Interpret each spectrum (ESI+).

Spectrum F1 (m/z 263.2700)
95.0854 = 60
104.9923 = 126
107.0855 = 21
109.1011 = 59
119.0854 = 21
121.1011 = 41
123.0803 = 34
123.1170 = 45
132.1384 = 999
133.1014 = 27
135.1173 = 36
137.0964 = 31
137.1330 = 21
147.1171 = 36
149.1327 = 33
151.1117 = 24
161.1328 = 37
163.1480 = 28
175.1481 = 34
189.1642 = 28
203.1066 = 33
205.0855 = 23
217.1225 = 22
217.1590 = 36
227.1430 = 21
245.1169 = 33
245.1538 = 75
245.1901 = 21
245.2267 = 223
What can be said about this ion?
Tentative composition C14H35N2O2+. RT 10.4 min.
Peak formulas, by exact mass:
  132.1384 C7H18NO+
  123.1170 C9H15+
  121.1011 C9H13+
  109.1011 C8H13+
  95.0854 C7H11+

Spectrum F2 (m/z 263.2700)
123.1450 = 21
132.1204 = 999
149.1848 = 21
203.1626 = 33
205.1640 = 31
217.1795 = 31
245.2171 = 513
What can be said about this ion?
Tentative composition C14H35N2O2+. A better scan would help confirm this. Some main peaks are unassigned, so the spectrum may be mixed. RT 10.4 min.

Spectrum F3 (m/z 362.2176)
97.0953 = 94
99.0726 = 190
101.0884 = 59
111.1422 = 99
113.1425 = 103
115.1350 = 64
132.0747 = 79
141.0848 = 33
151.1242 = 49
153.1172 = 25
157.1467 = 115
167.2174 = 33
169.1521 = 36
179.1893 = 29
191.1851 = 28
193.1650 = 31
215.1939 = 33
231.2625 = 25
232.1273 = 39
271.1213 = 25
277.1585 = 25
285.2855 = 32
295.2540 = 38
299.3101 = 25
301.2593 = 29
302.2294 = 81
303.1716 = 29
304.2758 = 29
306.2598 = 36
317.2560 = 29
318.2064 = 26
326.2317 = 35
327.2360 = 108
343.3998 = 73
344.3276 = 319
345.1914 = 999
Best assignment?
Ion C17H32NO7+, likely [M+NH4]+ of C17H28O7; structure open. A better scan would help confirm this. RT 10.4 min.
Peak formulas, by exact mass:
  345.1914 C17H29O7+ loss of NH3

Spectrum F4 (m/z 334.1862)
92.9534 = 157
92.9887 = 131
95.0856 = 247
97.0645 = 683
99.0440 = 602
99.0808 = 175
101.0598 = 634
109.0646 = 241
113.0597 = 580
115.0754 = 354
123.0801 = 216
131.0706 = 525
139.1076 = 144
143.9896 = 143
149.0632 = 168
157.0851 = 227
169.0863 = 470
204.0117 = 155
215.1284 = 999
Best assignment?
Tentative composition C15H28NO7+. The call may need more than this one scan. RT 10.5 min.
Peak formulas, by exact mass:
  215.1284 C11H19O4+
  169.0863 C9H13O3+
  157.0851 C8H13O3+
  131.0706 C6H11O3+
  123.0801 C8H11O+
  115.0754 C6H11O2+
  113.0597 C6H9O2+
  109.0646 C7H9O+
  101.0598 C5H9O2+
  99.0808 C6H11O+
  99.0440 C5H7O2+
  97.0645 C6H9O+
  95.0856 C7H11+

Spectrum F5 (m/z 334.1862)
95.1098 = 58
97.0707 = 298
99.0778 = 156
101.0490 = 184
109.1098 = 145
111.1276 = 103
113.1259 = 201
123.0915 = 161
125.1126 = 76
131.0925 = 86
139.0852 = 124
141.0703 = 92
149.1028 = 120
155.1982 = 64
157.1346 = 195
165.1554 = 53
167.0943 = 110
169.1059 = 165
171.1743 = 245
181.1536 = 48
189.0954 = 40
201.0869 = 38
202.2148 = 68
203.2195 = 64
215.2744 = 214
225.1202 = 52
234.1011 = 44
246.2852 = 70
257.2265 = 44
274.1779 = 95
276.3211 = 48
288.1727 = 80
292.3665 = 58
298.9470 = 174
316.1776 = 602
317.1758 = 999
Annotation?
By mass alone: 123.0915 C7H11N2+. No confident formula. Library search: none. RT 10.5 min.

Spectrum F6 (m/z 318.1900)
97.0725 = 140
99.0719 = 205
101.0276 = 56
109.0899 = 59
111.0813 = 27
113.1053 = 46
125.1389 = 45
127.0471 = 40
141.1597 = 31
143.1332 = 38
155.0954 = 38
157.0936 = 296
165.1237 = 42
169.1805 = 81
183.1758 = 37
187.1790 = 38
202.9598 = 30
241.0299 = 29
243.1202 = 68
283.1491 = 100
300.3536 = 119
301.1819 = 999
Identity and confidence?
The ion is C15H28NO6+. A better scan would help confirm this. Some main peaks are unassigned, so the spectrum may be mixed. RT 10.5 min.

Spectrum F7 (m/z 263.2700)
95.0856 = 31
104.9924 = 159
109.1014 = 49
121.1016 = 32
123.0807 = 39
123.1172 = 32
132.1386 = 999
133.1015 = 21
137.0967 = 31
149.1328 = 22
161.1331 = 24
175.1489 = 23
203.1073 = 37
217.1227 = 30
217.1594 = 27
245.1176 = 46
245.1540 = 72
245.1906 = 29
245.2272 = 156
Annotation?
Tentative composition C14H35N2O2+. RT 10.5 min.
Peak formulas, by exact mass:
  132.1386 C7H18NO+
  109.1014 C8H13+

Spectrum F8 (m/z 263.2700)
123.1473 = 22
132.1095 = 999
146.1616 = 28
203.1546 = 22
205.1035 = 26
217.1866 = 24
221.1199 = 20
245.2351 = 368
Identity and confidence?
Tentative composition C14H35N2O2+. A better scan would help confirm this. Some main peaks are unassigned, so the spectrum may be mixed. RT 10.5 min.

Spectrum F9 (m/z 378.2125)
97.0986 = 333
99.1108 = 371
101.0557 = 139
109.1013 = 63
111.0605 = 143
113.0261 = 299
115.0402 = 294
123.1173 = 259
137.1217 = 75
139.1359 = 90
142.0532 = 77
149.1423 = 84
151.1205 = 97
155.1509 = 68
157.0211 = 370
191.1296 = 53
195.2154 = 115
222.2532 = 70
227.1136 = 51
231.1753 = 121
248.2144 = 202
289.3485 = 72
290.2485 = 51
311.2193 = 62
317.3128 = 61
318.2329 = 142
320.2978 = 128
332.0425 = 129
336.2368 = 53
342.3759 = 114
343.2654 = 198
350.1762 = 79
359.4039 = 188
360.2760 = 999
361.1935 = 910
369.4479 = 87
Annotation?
By mass alone: 123.1173 C9H15+, 109.1013 C8H13+. No confident formula. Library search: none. RT 10.6 min.

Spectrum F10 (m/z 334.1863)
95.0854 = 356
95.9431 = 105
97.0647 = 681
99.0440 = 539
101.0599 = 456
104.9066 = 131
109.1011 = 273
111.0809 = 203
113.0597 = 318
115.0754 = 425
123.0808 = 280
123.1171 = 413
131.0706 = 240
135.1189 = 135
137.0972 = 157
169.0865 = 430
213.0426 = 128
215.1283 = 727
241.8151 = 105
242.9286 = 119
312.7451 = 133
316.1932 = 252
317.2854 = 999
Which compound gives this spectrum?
Tentative composition C15H28NO7+. The call may need more than this one scan. RT 10.6 min.
Peak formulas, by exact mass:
  215.1283 C11H19O4+
  169.0865 C9H13O3+
  131.0706 C6H11O3+
  123.1171 C9H15+
  123.0808 C8H11O+
  115.0754 C6H11O2+
  113.0597 C6H9O2+
  111.0809 C7H11O+
  109.1011 C8H13+
  101.0599 C5H9O2+
  99.0440 C5H7O2+
  97.0647 C6H9O+
  95.0854 C7H11+

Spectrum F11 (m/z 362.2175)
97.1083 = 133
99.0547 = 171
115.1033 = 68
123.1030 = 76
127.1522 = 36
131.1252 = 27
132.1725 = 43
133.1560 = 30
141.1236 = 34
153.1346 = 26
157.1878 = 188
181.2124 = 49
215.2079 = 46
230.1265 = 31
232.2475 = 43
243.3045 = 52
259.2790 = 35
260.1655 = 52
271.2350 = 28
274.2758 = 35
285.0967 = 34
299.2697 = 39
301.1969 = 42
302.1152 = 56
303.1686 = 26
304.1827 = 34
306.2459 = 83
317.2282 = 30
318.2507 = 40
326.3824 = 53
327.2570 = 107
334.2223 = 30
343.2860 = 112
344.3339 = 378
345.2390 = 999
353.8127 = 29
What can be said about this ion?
The ion is C17H32NO7+. A better scan would help confirm this. RT 10.6 min.

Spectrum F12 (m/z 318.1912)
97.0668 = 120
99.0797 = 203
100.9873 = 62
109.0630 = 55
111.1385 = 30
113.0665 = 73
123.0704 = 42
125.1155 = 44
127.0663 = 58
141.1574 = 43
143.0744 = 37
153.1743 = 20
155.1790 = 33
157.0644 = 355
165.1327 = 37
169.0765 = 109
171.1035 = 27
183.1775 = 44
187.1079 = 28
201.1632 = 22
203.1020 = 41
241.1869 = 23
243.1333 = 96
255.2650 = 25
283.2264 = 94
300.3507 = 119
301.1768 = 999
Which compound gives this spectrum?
The ion is C15H28NO6+. A better scan would help confirm this. Some main peaks are unassigned, so the spectrum may be mixed. RT 10.7 min.

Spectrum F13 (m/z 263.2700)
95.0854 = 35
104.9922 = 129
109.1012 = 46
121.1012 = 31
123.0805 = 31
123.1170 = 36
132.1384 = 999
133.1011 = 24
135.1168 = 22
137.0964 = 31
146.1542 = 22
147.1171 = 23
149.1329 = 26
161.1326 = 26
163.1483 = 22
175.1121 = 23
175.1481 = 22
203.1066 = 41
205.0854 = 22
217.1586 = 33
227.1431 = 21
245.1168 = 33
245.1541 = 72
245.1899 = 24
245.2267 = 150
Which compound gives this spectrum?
Tentative composition C14H35N2O2+. RT 10.7 min.
Peak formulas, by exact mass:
  132.1384 C7H18NO+
  109.1012 C8H13+

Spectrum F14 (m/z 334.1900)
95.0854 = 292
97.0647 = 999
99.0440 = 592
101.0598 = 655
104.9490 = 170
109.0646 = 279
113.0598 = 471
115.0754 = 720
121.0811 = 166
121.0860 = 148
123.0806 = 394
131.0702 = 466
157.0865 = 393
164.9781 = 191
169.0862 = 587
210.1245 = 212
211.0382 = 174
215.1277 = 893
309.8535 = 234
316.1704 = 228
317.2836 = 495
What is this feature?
By mass alone: 157.0865 C8H13O3+, 123.0806 C8H11O+, 121.0860 C5H13O3+, 113.0598 C6H9O2+, 101.0598 C5H9O2+, 95.0854 C7H11+. No confident formula. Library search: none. RT 10.8 min.

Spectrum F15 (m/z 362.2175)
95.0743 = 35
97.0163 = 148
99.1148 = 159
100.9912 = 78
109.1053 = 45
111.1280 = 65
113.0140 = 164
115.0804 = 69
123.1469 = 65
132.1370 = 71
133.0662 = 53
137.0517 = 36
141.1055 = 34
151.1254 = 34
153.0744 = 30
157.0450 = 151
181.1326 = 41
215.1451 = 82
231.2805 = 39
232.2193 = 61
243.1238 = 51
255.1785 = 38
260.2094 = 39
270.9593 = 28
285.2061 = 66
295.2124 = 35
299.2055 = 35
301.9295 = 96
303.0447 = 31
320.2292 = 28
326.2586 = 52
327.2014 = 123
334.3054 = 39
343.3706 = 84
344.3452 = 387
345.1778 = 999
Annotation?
The ion is C17H32NO7+. A better scan would help confirm this. RT 10.8 min.

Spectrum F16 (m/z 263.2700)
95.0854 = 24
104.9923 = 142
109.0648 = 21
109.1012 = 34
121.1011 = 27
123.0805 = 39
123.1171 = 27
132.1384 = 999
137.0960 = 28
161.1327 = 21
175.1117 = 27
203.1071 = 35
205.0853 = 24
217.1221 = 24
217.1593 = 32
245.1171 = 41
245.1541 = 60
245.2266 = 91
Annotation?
Tentative composition C14H35N2O2+. RT 10.8 min.
Peak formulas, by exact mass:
  132.1384 C7H18NO+

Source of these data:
Organism: Homo sapiens
Acquired on: LTQ Velos ETD
Sample: method: LC-MS/MS lipidomics, positive mode; material: blood plasma
Study: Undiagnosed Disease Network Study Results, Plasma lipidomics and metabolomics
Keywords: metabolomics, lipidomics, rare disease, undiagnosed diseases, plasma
